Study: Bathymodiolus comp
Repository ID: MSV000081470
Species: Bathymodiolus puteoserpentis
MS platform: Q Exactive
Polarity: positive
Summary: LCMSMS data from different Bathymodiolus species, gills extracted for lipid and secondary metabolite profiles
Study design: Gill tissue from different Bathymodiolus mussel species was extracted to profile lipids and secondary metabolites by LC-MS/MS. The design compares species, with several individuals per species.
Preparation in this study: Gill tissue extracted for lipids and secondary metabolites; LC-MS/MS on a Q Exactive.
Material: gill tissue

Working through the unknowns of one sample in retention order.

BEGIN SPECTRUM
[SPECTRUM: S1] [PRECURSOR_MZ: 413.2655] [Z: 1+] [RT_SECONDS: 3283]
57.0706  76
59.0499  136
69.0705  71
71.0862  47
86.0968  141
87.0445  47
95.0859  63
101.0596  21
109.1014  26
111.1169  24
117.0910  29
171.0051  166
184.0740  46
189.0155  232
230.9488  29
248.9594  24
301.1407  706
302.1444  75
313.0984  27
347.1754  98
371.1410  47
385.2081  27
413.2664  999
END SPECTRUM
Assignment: Small ions: 95.0859 C7H11+, 87.0445 C4H7O2+, 86.0968 C5H12N+, 71.0862 C5H11+, 69.0705 C5H9+, 59.0499 C3H7O+.

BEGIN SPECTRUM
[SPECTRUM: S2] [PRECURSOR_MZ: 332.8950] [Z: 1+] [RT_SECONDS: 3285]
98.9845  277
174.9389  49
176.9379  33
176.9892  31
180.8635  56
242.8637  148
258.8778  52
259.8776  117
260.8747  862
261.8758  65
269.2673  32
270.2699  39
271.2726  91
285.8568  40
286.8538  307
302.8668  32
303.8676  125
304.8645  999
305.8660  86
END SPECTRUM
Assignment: Likely inorganic or metal-containing ion.

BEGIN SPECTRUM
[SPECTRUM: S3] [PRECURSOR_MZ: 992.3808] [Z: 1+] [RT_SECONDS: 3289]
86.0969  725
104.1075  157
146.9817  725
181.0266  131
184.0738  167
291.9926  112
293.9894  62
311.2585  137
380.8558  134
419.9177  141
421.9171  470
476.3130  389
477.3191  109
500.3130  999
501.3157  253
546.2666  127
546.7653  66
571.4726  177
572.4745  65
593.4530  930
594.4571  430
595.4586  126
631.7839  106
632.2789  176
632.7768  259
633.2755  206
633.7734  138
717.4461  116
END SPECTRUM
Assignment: Small ions: 104.1075 C5H14NO+, 86.0969 C5H12N+.

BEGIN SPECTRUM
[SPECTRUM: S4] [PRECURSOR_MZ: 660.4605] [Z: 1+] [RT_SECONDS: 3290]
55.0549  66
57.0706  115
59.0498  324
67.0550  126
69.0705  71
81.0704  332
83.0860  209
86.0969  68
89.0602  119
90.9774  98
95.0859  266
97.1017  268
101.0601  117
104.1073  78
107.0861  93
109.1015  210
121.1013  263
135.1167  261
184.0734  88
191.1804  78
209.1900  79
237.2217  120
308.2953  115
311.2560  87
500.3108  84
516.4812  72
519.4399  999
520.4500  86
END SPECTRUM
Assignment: Ion formula C35H67NO8P+; adduct and structure open. Class: Glycerophospholipids.
Peak formulas, by exact mass: m/z 520.4500 C29H63NO4P+ (loss of C6H4O4); m/z 308.2953 C20H38NO+; m/z 237.2217 C16H29O+; m/z 209.1900 C14H25O+; m/z 191.1804 C14H23+; m/z 184.0734 C5H15NO4P+; m/z 135.1167 C10H15+; m/z 121.1013 C9H13+; m/z 109.1015 C8H13+; m/z 107.0861 C8H11+; m/z 104.1073 C5H14NO+; m/z 101.0601 C5H9O2+; m/z 97.1017 C7H13+; m/z 95.0859 C7H11+; m/z 86.0969 C5H12N+; m/z 83.0860 C6H11+; m/z 81.0704 C6H9+; m/z 69.0705 C5H9+; m/z 67.0550 C5H7+; m/z 59.0498 C3H7O+; m/z 57.0706 C4H9+; m/z 55.0549 C4H7+

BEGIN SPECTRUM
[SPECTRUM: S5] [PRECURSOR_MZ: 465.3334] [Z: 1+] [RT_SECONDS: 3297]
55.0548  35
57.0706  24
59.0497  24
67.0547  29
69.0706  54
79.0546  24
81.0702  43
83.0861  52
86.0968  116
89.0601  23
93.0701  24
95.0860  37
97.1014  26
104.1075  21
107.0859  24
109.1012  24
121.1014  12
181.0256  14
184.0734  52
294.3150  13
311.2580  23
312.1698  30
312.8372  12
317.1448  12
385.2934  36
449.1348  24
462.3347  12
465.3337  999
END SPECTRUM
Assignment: Small ions: 121.1014 C9H13+, 109.1012 C8H13+, 107.0859 C8H11+, 104.1075 C5H14NO+, 97.1014 C7H13+, 95.0860 C7H11+, 93.0701 C7H9+, 89.0601 C4H9O2+, 86.0968 C5H12N+, 83.0861 C6H11+, 81.0702 C6H9+, 79.0546 C6H7+, 69.0706 C5H9+, 67.0547 C5H7+, 59.0497 C3H7O+, 57.0706 C4H9+, 55.0548 C4H7+.

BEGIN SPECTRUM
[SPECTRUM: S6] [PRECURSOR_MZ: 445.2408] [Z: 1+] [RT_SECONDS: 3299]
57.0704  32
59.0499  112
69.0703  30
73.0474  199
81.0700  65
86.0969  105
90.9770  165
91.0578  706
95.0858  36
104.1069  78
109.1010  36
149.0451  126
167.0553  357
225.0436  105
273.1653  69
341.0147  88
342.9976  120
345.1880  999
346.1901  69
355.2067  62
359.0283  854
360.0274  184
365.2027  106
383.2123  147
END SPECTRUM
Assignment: Small ions: 149.0451 C5H9O5+, 104.1069 C5H14NO+, 86.0969 C5H12N+, 81.0700 C6H9+.

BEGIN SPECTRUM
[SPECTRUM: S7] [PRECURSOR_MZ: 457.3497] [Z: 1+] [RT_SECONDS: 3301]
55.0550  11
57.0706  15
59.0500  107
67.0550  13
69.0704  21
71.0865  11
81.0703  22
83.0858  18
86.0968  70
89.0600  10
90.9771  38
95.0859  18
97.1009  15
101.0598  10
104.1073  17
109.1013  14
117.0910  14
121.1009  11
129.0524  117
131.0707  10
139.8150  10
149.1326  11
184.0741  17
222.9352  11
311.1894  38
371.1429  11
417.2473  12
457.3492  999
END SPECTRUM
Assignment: Small ions: 149.1326 C11H17+, 131.0707 C6H11O3+, 117.0910 C6H13O2+, 109.1013 C8H13+, 104.1073 C5H14NO+, 101.0598 C5H9O2+, 97.1009 C7H13+, 95.0859 C7H11+, 89.0600 C4H9O2+, 86.0968 C5H12N+, 83.0858 C6H11+, 81.0703 C6H9+, 69.0704 C5H9+, 57.0706 C4H9+.

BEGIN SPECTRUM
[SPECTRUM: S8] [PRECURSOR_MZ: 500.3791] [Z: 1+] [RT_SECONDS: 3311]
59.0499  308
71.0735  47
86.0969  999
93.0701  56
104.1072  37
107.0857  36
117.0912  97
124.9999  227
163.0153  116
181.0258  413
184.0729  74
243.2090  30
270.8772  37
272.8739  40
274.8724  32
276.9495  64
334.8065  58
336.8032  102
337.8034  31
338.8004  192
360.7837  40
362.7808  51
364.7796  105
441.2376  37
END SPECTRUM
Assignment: Tentative composition C24H54NO9+.
Peak formulas, by exact mass: m/z 117.0912 C6H13O2+; m/z 93.0701 C7H9+; m/z 59.0499 C3H7O+

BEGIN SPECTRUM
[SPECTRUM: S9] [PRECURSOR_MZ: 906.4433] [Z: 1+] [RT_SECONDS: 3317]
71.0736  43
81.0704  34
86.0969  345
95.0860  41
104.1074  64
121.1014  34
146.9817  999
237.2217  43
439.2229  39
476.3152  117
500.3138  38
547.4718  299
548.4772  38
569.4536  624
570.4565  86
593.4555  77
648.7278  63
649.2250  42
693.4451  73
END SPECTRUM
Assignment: Small ions: 104.1074 C5H14NO+, 86.0969 C5H12N+.

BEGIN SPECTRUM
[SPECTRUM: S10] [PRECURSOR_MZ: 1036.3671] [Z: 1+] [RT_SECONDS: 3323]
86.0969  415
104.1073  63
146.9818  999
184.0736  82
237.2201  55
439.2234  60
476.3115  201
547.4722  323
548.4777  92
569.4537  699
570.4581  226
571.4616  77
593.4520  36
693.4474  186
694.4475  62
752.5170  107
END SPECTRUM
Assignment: Small ions: 104.1073 C5H14NO+, 86.0969 C5H12N+.

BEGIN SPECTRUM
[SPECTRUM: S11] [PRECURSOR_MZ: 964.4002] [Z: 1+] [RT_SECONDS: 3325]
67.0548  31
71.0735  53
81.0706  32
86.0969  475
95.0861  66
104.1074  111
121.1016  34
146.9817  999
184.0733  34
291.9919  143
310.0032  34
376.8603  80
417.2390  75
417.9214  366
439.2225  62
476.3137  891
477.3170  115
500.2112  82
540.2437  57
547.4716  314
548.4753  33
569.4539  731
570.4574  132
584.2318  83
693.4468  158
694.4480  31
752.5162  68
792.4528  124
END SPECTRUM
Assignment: Small ions: 104.1074 C5H14NO+, 95.0861 C7H11+, 86.0969 C5H12N+.

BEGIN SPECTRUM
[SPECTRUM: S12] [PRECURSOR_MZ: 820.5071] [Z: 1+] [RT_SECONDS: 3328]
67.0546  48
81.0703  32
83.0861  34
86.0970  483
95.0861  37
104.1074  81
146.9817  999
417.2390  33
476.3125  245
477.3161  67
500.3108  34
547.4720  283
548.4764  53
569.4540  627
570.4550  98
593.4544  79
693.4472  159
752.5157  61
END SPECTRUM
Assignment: Small ions: 104.1074 C5H14NO+, 86.0970 C5H12N+.

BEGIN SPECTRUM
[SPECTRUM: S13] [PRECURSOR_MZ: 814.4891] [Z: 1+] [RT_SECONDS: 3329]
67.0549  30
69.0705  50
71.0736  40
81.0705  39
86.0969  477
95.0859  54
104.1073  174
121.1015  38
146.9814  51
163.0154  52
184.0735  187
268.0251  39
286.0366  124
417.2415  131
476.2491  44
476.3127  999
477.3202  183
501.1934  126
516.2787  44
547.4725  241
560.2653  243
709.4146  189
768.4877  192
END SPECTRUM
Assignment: Neutral losses: CH2O2 to 768.4877. Small ions: 104.1073 C5H14NO+, 95.0859 C7H11+, 86.0969 C5H12N+.

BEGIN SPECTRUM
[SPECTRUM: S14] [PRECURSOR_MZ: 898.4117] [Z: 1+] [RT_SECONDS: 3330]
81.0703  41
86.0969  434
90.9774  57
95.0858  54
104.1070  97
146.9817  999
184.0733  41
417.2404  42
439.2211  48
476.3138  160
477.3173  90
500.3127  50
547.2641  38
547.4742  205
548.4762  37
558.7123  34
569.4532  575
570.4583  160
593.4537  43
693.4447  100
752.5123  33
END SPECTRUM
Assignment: Small ions: 104.1070 C5H14NO+, 95.0858 C7H11+, 86.0969 C5H12N+.

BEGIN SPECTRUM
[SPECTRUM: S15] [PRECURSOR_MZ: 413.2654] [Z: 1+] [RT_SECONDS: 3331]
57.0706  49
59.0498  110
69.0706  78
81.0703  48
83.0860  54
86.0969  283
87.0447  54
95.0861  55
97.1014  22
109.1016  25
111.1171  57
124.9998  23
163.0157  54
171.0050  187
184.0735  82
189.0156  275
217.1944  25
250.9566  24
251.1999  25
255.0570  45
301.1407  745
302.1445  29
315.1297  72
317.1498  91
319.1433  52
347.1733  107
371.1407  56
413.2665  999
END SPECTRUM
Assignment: Small ions: 111.1171 C8H15+, 95.0861 C7H11+, 87.0447 C4H7O2+, 86.0969 C5H12N+, 83.0860 C6H11+, 81.0703 C6H9+, 69.0706 C5H9+, 59.0498 C3H7O+, 57.0706 C4H9+.

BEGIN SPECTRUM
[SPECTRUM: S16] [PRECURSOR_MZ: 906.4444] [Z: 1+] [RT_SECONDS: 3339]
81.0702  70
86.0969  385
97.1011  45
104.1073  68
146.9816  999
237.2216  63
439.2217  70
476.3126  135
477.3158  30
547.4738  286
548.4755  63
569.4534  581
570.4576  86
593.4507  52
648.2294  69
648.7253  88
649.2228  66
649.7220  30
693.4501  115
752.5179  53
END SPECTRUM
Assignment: Small ions: 104.1073 C5H14NO+, 86.0969 C5H12N+, 81.0702 C6H9+.

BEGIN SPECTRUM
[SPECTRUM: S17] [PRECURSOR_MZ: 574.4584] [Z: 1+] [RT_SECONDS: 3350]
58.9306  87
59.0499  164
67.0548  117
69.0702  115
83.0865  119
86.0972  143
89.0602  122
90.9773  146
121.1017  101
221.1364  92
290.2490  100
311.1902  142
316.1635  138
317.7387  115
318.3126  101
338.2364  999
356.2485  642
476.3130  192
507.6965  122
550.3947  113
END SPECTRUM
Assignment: Small ions: 121.1017 C9H13+, 89.0602 C4H9O2+, 86.0972 C5H12N+, 69.0702 C5H9+, 67.0548 C5H7+.

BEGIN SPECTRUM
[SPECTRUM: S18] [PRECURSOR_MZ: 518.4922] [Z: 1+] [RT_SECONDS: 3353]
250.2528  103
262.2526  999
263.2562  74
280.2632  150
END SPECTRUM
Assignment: Ion formula C34H64NO2+; adduct and structure open.

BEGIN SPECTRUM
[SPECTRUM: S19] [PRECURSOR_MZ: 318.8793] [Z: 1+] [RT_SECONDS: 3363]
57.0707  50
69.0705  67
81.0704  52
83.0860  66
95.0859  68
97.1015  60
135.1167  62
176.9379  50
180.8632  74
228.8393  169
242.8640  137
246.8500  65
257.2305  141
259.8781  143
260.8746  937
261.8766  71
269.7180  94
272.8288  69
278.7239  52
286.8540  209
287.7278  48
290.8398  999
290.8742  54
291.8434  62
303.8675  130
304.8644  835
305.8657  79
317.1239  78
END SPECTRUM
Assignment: Likely inorganic or metal-containing ion.
